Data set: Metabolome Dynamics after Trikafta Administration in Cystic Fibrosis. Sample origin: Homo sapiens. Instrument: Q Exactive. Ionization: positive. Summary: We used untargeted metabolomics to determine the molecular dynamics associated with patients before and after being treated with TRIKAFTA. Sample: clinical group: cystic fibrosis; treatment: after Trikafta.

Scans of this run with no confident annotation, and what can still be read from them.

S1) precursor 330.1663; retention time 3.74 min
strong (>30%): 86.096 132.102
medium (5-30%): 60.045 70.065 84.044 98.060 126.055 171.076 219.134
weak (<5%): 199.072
Assigned ions: 132.102 C6H14NO2+, 126.055 C6H8NO2+, 86.096 C5H12N+, 84.044 C4H6NO+, 70.065 C4H8N+, 60.045 C2H6NO+. Likely formula C14H23N3O6 ([M+H]+, ion C14H24N3O6+). Likely class: Carboxylic acids and derivatives.
Candidates for C14H23N3O6 [M+H]+, with the chance of each: CC(C)CC(NC(=O)C(CO)NC(=O)C1CCC(=O)N1)C(=O)O (in silico) (0.07); CCC(C)C(NC(=O)C(CO)NC(=O)C1CCC(=O)N1)C(=O)O (in silico) (0.07); none of these (0.86)

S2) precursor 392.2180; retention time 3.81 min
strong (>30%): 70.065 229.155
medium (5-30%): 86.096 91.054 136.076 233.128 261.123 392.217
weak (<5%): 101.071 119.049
Tentatively Tyr-Pro-Ile, CCC(C)C(NC(=O)C1CCCN1C(=O)C(N)Cc1ccc(O)cc1)C(=O)O or a related isomer (C20H29N3O5, [M+H]+).
Candidates for C20H29N3O5 [M+H]+, with the chance of each: Tyr-Pro-Ile, CCC(C)C(NC(=O)C1CCCN1C(=O)C(N)Cc1ccc(O)cc1)C(=O)O (0.19); Tyr-Pro-Leu, CC(C)CC(NC(=O)C1CCCN1C(=O)C(N)Cc1ccc(O)cc1)C(=O)O (0.18); none of these (0.63)

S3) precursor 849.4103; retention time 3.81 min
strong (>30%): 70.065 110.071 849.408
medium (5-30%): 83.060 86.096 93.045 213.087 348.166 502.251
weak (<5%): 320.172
Likely formula C37H56N10O13 ([M+H]+, ion C37H57N10O13+). Likely class: Polypeptides.

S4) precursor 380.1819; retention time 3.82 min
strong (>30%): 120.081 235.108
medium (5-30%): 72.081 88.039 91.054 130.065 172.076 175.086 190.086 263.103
Peaks explained: 235.108 C12H15N2O3+, 120.081 C8H10N+. Tentatively Asp-Phe-Val, CC(C)C(NC(=O)C(Cc1ccccc1)NC(=O)C(N)CC(=O)O)C(=O)O or a related isomer (C18H25N3O6, [M+H]+). Likely class: Polypeptides.
Candidates for C18H25N3O6 [M+H]+, with the chance of each: Asp-Phe-Val, CC(C)C(NC(=O)C(Cc1ccccc1)NC(=O)C(N)CC(=O)O)C(=O)O (0.66); none of these (0.34)

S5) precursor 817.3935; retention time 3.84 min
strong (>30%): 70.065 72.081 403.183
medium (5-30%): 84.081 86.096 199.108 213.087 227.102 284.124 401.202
Likely formula C34H56N8O15 ([M+H]+, ion C34H57N8O15+).

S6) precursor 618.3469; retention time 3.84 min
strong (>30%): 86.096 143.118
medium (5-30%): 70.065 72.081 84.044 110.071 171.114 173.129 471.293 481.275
Fragments: 143.118 C7H15N2O+, 86.096 C5H12N+, 84.044 C4H6NO+, 70.065 C4H8N+. Likely formula C26H47N7O10 ([M+H]+, ion C26H48N7O10+).

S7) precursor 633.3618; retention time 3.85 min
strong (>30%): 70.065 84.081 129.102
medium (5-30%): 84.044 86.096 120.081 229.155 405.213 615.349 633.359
Tentative composition C31H49N6O8+. This spectrum alone may not be enough to confirm it.

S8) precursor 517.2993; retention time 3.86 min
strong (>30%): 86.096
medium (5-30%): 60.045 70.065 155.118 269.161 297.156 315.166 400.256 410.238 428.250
Tentative composition C22H41N6O8+.

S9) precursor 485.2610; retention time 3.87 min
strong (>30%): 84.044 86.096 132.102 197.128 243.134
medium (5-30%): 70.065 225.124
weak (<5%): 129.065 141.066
Tentative composition C22H37N4O8+. Likely class: Carboxylic acids and derivatives.

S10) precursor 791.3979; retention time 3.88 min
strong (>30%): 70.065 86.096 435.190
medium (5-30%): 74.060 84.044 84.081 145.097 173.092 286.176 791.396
Assigned ions: 86.096 C5H12N+, 70.065 C4H8N+. Likely formula C33H58N8O12S ([M+H]+, ion C33H59N8O12S+). Likely class: Polypeptides.

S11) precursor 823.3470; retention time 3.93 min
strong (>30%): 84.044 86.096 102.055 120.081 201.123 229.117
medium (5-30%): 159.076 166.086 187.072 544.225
Tentatively CC(C)CC(NC(=O)C(N)CC(=O)O)C(=O)NCC(=O)NC(CCC(=O)O)C(=O)NC(CCC(=O)O)C(=O)NC(CC(N)=O)C(=O)NC(Cc1ccccc1)C(=O)O or a related isomer (C35H50N8O15, [M+H]+). Likely class: Polypeptides.
Candidates for C35H50N8O15 [M+H]+, with the chance of each: CC(C)CC(NC(=O)C(N)CC(=O)O)C(=O)NCC(=O)NC(CCC(=O)O)C(=O)NC(CCC(=O)O)C(=O)NC(CC(N)=O)C(=O)NC(Cc1ccccc1)C(=O)O (0.51); none of these (0.49)

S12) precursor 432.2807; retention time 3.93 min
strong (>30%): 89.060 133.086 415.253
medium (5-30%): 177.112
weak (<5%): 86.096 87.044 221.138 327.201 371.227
Neutral losses: NH3 to 415.253. Peaks explained: 415.253 C18H39O10+, 177.112 C8H17O4+, 133.086 C6H13O3+, 89.060 C4H9O2+. Likely Nonaethylene glycol, OCCOCCOCCOCCOCCOCCOCCOCCOCCO (C18H38O10, [M+NH4]+). Likely class: Organooxygen compounds.
Candidates for C18H38O10 [M+NH4]+, with the chance of each: Nonaethylene glycol, OCCOCCOCCOCCOCCOCCOCCOCCOCCO (0.88); none of these (0.12)

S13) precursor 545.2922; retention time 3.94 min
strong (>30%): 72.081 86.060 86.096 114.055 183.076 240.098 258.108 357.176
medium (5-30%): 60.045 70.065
Likely formula C23H40N6O9 ([M+H]+, ion C23H41N6O9+). Likely class: Polypeptides.
Candidates for C23H40N6O9 [M+H]+, with the chance of each: CC(=O)NC(C)C(=O)NC(CO)C(=O)NCC(=O)NC(C(=O)NC(C)C(=O)NC(C(=O)O)C(C)C)C(C)C (in silico) (0.18); none of these (0.82)

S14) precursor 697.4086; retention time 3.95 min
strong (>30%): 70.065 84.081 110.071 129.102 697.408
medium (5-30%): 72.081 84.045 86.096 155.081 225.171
Fragments with one fitting formula: 129.102 C6H13N2O+, 110.071 C5H8N3+, 86.096 C5H12N+, 84.081 C5H10N+, 70.065 C4H8N+. Formula: undetermined. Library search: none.

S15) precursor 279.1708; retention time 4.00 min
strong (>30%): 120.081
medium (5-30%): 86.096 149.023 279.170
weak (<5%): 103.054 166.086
Tentatively H-Phe-Leu-OH, CC(C)CC(NC(=O)C(N)Cc1ccccc1)C(=O)O or a related isomer (C15H22N2O3, [M+H]+). Likely class: Carboxylic acids and derivatives.
